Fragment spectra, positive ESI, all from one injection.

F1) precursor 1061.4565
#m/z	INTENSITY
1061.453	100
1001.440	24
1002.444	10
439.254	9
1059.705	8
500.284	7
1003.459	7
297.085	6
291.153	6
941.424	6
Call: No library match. No confident formula. Neutral losses: C2H4O2 to 1001.440. Eluted at 6.5 min.

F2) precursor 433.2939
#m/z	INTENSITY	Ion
173.133	100	C13H17+
241.193	25
185.131	24
174.136	19
327.235	6
131.085	5	C10H11+
186.133	5
255.211	5	C19H27+
143.085	4
157.105	3
Call: Tentative composition C26H41O5+. Eluted at 6.6 min.
Possible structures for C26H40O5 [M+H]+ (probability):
CC(C)c1ccc2c(c1)CCC1C(C)(C(=O)OCCOCCOCCO)CCCC21C 14%
Simvastatin 4'-Methyl Ether, CCC(C)(C)C(=O)OC1CC(C)C=C2C=CC(C)C(CCC3CC(OC)CC(=O)O3)C21 10%
CCC(C)(C)C(=O)OC1CC(C)C=C2C=CC(C)C(CCC3CC(O)C(C)C(=O)O3)C21 7%
none of these 69%

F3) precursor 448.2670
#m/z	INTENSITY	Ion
388.246	100	C21H35NNaO4+ (loss of C2H4O2)
448.267	97	C23H39NNaO6+ (precursor)
236.127	76	C13H18NO3+
254.138	43	C13H20NO4+
190.123	37	C12H16NO+
208.134	32	C12H18NO2+
218.115	28	C11H17NNaO2+
249.110	28	C12H18NaO4+
163.112	27	C11H15O+
332.184	24	C17H27NNaO4+
Call: Tentative composition C23H39NNaO6+. This scan alone may not settle the call. Eluted at 6.7 min.

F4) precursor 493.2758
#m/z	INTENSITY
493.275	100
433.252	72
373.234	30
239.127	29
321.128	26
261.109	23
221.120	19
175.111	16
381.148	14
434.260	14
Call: Tentative composition C25H42NaO8+. This scan alone may not settle the call. Eluted at 6.7 min.

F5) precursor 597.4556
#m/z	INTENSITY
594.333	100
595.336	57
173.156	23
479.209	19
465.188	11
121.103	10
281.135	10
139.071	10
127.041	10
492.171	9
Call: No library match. No confident formula. Eluted at 6.7 min.

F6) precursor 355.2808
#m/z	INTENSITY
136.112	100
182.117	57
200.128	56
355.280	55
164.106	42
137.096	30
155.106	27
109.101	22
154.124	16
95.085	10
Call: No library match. No confident formula. By mass alone: 136.112 C9H14N+, 109.101 C8H13+. Eluted at 6.9 min.

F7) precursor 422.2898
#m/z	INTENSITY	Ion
250.144	100	C14H20NO3+
251.146	20
208.132	15	C12H18NO2+
422.290	14	C24H40NO5+ (precursor)
209.117	11	C12H17O3+
191.107	11	C12H15O2+
147.118	9
310.163	8
204.137	5	C13H18NO+
232.133	5	C14H18NO2+
Call: Tentative composition C24H40NO5+. This scan alone may not settle the call. Eluted at 6.9 min.

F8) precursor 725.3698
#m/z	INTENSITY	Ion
725.370	100	C35H58NaO14+ (precursor)
665.351	67	C33H54NaO12+ (loss of C2H4O2)
283.239	44
605.326	36	C31H50NaO10+
666.351	19
722.397	17
606.339	17
485.281	16
397.229	15
545.309	14	C29H46NaO8+
Call: Tentative composition C35H58NaO14+. This scan alone may not settle the call. Eluted at 7.0 min.

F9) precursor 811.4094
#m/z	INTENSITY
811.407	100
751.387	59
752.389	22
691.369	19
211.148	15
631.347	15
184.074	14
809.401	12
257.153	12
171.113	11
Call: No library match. No confident formula. Neutral losses: C2H4O2 to 751.387, C6H12O6 to 631.347. Eluted at 7.0 min.

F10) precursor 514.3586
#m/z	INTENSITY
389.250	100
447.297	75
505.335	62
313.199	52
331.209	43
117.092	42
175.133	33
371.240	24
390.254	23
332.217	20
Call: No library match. No confident formula. Eluted at 7.0 min.

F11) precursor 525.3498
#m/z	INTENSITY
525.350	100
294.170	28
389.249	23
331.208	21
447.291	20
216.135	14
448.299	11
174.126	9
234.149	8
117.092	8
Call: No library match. No confident formula. By mass alone: 117.092 C6H13O2+. Eluted at 7.0 min.

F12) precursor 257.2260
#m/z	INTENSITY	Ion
175.149	100
187.148	86	C14H19+ (loss of C5H10)
145.101	77	C11H13+
201.164	69	C15H21+ (loss of C4H8)
133.102	57	C10H13+
257.226	48	C19H29+ (precursor)
119.086	46	C9H11+
147.116	45
105.069	33	C8H9+
161.133	28	C12H17+ (loss of C7H12)
Call: Ion formula C19H29+; adduct and structure open. Eluted at 7.1 min.

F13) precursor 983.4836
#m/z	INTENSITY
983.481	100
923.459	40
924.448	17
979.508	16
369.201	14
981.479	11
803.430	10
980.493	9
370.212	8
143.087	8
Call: Tentative composition C47H76NaO20+. This scan alone may not settle the call. Eluted at 7.1 min.

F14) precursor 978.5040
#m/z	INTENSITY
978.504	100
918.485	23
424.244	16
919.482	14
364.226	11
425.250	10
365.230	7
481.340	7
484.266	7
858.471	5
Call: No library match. No confident formula. Neutral losses: C2H4O2 to 918.485. Eluted at 7.2 min.

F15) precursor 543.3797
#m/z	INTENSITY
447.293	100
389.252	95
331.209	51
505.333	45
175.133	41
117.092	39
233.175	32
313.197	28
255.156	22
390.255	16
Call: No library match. No confident formula. By mass alone: 117.092 C6H13O2+. Eluted at 7.2 min.

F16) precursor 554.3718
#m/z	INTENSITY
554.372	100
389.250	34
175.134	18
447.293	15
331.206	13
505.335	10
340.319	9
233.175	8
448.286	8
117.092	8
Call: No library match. No confident formula. By mass alone: 117.092 C6H13O2+. Eluted at 7.3 min.

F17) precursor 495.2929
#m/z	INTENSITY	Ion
495.290	100	C25H44NaO8+ (precursor)
185.081	67	C9H13O4+
167.070	25	C9H11O3+
435.275	20	C25H39O6+ (loss of H5NaO2)
139.075	19	C8H11O2+
323.146	14	C15H24NaO6+
183.065	12	C9H11O4+
186.083	12
493.277	10
282.157	9
Call: Tentative composition C25H44NaO8+. This scan alone may not settle the call. Eluted at 7.3 min.

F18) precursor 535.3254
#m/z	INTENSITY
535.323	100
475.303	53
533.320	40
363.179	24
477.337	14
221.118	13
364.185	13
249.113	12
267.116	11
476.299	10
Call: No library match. No confident formula. Neutral losses: C2H4O2 to 475.303. Eluted at 7.4 min.

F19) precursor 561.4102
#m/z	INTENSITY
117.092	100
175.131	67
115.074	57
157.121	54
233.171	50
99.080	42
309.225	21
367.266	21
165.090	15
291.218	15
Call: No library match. No confident formula. Eluted at 7.4 min.

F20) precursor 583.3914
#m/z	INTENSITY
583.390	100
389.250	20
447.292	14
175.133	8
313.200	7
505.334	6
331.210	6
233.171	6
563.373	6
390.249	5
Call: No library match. No confident formula. Eluted at 7.4 min.

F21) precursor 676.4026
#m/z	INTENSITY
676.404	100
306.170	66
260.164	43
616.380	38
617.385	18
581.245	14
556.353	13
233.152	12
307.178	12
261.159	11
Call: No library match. No confident formula. Neutral losses: C2H4O2 to 616.380. Eluted at 7.5 min.

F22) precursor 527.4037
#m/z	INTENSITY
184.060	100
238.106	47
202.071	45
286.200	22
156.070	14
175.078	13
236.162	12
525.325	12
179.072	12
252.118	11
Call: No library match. No confident formula. Eluted at 7.5 min.

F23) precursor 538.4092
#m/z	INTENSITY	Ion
236.128	100	C13H18NO3+
254.138	91	C13H20NO4+
213.076	62	C10H13O5+
208.131	34
191.106	32	C12H15O2+
237.124	30
278.139	23	C15H20NO4+
477.314	22
535.325	20
296.149	17	C15H22NO5+
Call: Tentative composition C31H56NO6+. This ion alone may not settle the call. Eluted at 7.9 min.

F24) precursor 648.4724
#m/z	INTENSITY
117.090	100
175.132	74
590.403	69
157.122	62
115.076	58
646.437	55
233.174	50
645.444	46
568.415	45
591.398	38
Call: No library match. No confident formula. By mass alone: 157.122 C9H17O2+, 115.076 C6H11O2+. Eluted at 8.0 min.

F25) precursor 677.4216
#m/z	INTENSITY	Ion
677.423	100	C36H62NaO10+ (precursor)
617.401	33	C34H58NaO8+ (loss of C2H4O2)
265.143	21	C15H21O4+
505.276	18	C26H42NaO8+
247.133	17	C15H19O3+
675.319	16
445.253	12
618.403	12
311.148	11	C16H23O6+
293.137	11
Call: Tentative composition C36H62NaO10+. Eluted at 8.2 min.

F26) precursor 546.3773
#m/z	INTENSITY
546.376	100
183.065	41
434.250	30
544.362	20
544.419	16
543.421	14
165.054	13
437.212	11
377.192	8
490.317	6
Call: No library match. No confident formula. Neutral losses: C4H8 to 490.317. Eluted at 8.2 min.

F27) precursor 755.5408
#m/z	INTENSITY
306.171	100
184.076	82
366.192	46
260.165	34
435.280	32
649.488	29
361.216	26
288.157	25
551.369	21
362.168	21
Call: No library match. Candidate ion formulas, none certain: C41H75N2O10+ (score 0.12, explains 96%). Eluted at 8.2 min.

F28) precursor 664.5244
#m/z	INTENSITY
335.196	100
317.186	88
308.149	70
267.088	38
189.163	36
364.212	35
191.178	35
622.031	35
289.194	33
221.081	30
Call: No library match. Candidate ion formulas, none certain: C38H70N3O6+ (score 0.16, explains 84%). Eluted at 8.5 min.

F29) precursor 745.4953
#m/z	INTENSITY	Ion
745.495	100	C38H75NaO10P+ (precursor)
685.477	97	C36H71NaO8P+ (loss of C2H4O2)
283.117	73	C14H19O6+
663.487	42
265.105	40
686.475	38
300.160	38
505.336	37
491.343	34
379.222	33	C16H37NaO6P+
Call: Tentative composition C38H75NaO10P+. Eluted at 8.5 min.

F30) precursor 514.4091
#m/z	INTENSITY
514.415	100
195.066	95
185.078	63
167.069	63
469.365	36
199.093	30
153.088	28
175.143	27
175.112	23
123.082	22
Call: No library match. No confident formula. Eluted at 8.6 min.

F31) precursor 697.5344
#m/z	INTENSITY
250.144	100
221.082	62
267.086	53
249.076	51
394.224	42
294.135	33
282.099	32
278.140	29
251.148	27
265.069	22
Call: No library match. No confident formula. Eluted at 8.8 min.

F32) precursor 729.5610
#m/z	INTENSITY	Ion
382.222	100	C20H32NO6+
624.486	85
210.077	77	C10H12NO4+
494.347	37
625.489	36
512.356	35	C28H50NO7+
400.229	32
270.097	27	C12H16NO6+
383.224	22
357.106	19
Call: Tentative composition C40H77N2O9+. Eluted at 8.9 min.
Possible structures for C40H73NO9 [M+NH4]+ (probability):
CCCCCCCCCCCCC(CCCCCCCCCCCC)COC1OC(COC(C)=O)C(OC(C)=O)C(OC(C)=O)C1NC(C)=O 38%
none of these 62%

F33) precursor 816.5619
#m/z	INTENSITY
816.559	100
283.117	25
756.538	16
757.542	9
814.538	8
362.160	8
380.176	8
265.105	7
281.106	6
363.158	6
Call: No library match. No confident formula. Neutral losses: C2H4O2 to 756.538. Eluted at 9.2 min.

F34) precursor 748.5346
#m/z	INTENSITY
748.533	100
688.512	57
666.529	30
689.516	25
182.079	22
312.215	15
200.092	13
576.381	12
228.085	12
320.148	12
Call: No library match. No confident formula. Neutral losses: C2H4O2 to 688.512. Eluted at 9.5 min.

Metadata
Source: Atta texana
MS platform: maXis
Study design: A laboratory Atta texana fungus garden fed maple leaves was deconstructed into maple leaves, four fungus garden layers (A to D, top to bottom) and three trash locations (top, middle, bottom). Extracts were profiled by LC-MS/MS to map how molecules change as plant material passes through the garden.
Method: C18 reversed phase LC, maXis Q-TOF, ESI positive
Extract: dichloromethane-methanol (2:1)
Setting: fungus garden layer D
Material: fungus garden
Dataset: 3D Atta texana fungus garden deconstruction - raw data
